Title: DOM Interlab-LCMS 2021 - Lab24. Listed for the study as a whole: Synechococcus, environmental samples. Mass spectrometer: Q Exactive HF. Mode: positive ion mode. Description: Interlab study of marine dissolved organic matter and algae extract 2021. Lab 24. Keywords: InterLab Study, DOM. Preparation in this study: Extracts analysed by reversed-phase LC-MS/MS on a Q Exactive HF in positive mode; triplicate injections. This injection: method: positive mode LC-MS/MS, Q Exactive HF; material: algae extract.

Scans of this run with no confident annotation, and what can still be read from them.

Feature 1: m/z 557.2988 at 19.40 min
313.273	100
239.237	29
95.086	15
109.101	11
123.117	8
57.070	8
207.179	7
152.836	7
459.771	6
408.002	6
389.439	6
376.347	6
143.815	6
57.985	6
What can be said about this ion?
Ion formula probably C25H49O11S+. (p = 0.65).
Peaks: 57.070 C4H9+; 95.086 C7H11+; 109.101 C8H13+; 123.117 C9H15+; 239.237 C16H31O+; 313.273 C19H37O3+

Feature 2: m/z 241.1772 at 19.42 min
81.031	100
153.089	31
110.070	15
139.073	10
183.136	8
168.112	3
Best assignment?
Ion C12H26NaO3+, likely [M+Na]+ of C12H26O3; structure open. Another ion of the same compound would help confirm this. (p = 0.88).
Peaks: 81.031 C3H6NaO+; 139.073 C6H12NaO2+; 153.089 C7H14NaO2+ loss of C5H12O; 183.136 C9H20NaO2+ loss of C3H6O

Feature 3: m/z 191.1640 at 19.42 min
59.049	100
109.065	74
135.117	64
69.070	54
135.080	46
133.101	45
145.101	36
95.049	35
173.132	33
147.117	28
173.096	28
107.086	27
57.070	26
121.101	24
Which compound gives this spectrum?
Ion formula probably C10H23O3+.

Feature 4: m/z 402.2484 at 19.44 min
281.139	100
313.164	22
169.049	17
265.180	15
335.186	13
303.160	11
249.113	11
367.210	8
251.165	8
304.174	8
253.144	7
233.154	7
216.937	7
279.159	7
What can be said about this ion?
Ion C20H36NO7+, likely [M+NH4]+ of C20H32O7; structure open. Much of the strong signal is not assigned to this ion.

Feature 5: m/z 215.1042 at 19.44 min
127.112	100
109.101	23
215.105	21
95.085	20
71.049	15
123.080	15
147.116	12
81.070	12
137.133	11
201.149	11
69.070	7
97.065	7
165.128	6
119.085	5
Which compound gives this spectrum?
Low-mass fragments fit 147.116 C11H15+, 127.112 C8H15O+, 123.080 C8H11O+, 109.101 C8H13+, 97.065 C6H9O+, 95.085 C7H11+, 81.070 C6H9+, 71.049 C4H7O+, 69.070 C5H9+. Tentative formulas, best first: C12H16NaO2+ 0.09. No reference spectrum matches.

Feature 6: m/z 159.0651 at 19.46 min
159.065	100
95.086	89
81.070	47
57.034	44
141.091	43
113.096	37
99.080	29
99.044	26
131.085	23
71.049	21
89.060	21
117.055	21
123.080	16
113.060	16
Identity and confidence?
Composition C7H11O4+; not identified further. Possibly formed in the source. (p = 0.99).
Peaks: 57.034 C3H5O+; 71.049 C4H7O+ loss of C3H4O3; 81.070 C6H9+ loss of CH2O4; 89.060 C4H9O2+ loss of C3H2O2; 99.044 C5H7O2+ loss of C2H4O2; 113.060 C6H9O2+ loss of CH2O2; 117.055 C5H9O3+ loss of C2H2O; 159.065 C7H11O4+ precursor

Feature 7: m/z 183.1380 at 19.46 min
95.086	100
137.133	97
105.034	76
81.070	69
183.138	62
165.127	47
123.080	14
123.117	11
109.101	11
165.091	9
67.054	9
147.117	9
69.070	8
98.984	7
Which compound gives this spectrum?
Ion C11H19O2+, likely [M+H]+ of C11H18O2; structure open. (p = 0.80).
Peaks: 67.054 C5H7+; 69.070 C5H9+; 81.070 C6H9+; 95.086 C7H11+ loss of C4H8O2; 109.101 C8H13+ loss of C3H6O2; 123.080 C8H11O+ loss of C3H8O; 123.117 C9H15+ loss of C2H4O2; 137.133 C10H17+ loss of CH2O2; 147.117 C11H15+ loss of 2 H2O; 165.127 C11H17O+ loss of H2O; 183.138 C11H19O2+ precursor

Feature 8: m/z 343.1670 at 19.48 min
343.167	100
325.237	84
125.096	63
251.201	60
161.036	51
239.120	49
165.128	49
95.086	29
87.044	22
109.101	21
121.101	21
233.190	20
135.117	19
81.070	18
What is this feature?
Low-mass fragments fit 165.128 C11H17O+, 135.117 C10H15+, 125.096 C8H13O+, 109.101 C8H13+, 95.086 C7H11+, 87.044 C4H7O2+, 81.070 C6H9+. No confident formula. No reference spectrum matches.

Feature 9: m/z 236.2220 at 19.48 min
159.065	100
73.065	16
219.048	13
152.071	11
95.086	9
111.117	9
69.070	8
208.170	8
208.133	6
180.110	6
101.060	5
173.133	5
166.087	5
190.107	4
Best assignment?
Composition C12H30NO3+; not identified further. Another ion of the same compound would help confirm this.

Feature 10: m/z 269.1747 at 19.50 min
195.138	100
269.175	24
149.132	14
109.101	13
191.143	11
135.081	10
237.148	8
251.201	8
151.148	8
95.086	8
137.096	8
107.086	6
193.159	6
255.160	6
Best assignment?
Ion C15H25O4+, likely [M+H]+ of C15H24O4; structure open. (p = 0.89).
Peaks: 95.086 C7H11+; 107.086 C8H11+; 109.101 C8H13+; 135.081 C9H11O+; 137.096 C9H13O+; 149.132 C11H17+; 151.148 C11H19+; 191.143 C13H19O+ loss of C2H6O3; 193.159 C13H21O+ loss of C2H4O3; 195.138 C12H19O2+ loss of C3H6O2; 237.148 C14H21O3+ loss of CH4O; 255.160 C14H23O4+ loss of CH2; 269.175 C15H25O4+ precursor

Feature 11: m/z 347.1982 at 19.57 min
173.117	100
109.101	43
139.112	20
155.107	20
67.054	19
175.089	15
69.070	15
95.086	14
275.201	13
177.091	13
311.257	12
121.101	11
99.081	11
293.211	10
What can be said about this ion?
Ion formula probably C19H32KO3+. Another ion of the same compound would help confirm this. (p = 0.62).
Peaks: 67.054 C5H7+; 69.070 C5H9+; 95.086 C7H11+; 99.081 C6H11O+; 109.101 C8H13+; 139.112 C9H15O+; 155.107 C9H15O2+; 173.117 C9H17O3+; 175.089 C10H16K+; 177.091 C11H13O2+; 275.201 C18H27O2+ loss of CH5KO; 293.211 C18H29O3+ loss of CH3K

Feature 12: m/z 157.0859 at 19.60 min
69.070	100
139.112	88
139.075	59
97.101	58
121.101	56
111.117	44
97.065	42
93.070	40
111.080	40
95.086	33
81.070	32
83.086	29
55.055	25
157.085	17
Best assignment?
Ion C8H13O3+, likely [M+H]+ of C8H12O3; structure open. (p = 0.76).
Peaks: 55.055 C4H7+; 69.070 C5H9+ loss of C3H4O3; 81.070 C6H9+ loss of C2H4O3; 83.086 C6H11+ loss of C2H2O3; 93.070 C7H9+ loss of CH2O2 + H2O; 95.086 C7H11+ loss of CH2O3; 97.065 C6H9O+ loss of C2H4O2; 111.080 C7H11O+ loss of CH2O2; 139.075 C8H11O2+ loss of H2O; 157.085 C8H13O3+ precursor

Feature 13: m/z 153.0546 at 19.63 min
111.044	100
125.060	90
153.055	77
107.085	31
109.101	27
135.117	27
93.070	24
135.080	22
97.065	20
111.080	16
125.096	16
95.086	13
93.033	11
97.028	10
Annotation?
Ion C8H9O3+, likely [M+H]+ of C8H8O3; structure open. (p = 0.74).
Peaks: 93.033 C6H5O+ loss of C2H4O2; 97.028 C5H5O2+ loss of C3H4O; 97.065 C6H9O+ loss of C2O2; 111.044 C6H7O2+ loss of C2H2O; 125.060 C7H9O2+ loss of CO; 153.055 C8H9O3+ precursor

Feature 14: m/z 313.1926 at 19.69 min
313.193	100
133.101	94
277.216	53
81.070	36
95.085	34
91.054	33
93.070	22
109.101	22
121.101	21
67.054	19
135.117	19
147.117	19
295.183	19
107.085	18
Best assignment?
Mass differences fit H2O to 295.183, HCl to 277.216. Low-mass fragments fit 147.117 C11H15+, 135.117 C10H15+, 133.101 C10H13+, 109.101 C8H13+, 107.085 C8H11+, 95.085 C7H11+, 93.070 C7H9+, 91.054 C7H7+, 81.070 C6H9+, 67.054 C5H7+. No confident formula. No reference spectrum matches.

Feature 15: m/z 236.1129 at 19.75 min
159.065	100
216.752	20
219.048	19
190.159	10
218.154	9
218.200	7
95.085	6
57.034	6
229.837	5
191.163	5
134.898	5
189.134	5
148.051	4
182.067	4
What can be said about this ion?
Tentatively triacetin, CC(=O)OCC(COC(C)=O)OC(C)=O or a related isomer (C9H14O6, [M+NH4]+). (p = 0.63).
Candidates for C9H14O6 [M+NH4]+, with the chance of each: triacetin, CC(=O)OCC(COC(C)=O)OC(C)=O 43%; none of these 57%
Peaks: 57.034 C3H5O+; 95.085 C7H11+; 159.065 C7H11O4+ loss of C2H7NO2
